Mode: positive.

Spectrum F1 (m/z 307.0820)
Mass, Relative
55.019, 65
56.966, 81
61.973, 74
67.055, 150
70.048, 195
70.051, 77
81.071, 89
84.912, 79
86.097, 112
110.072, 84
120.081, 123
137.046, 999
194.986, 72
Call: By mass alone: 120.081 C8H10N+, 86.097 C5H12N+, 81.071 C6H9+, 67.055 C5H7+, 55.019 C3H3O+. It comes off at 3.9 min.

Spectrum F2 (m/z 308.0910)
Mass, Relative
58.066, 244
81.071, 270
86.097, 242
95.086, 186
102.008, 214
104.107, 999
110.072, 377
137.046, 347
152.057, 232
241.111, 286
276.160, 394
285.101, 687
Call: By mass alone: 104.107 C5H14NO+, 95.086 C7H11+, 86.097 C5H12N+, 81.071 C6H9+, 58.066 C3H8N+. Commonly read as 104.107 (choline), 86.097 (leucine or isoleucine immonium), though other structures fit. It comes off at 3.9 min.

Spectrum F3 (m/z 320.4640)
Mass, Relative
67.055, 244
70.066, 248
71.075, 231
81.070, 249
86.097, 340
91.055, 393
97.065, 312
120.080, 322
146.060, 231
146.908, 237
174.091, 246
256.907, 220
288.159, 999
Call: By mass alone: 91.055 C7H7+, 86.097 C5H12N+, 81.070 C6H9+, 70.066 C4H8N+, 67.055 C5H7+. Commonly read as 91.055 (benzyl or tropylium), 86.097 (leucine or isoleucine immonium), 70.066 (proline immonium), though other structures fit. It comes off at 3.9 min.

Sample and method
Species: Papio
Mass spectrometer: Q Exactive
Preparation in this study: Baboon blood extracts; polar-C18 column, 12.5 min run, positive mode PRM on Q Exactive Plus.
Material: blood
Method: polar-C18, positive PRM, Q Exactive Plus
Project: Massive UTEP BB Pos PRM 04192019
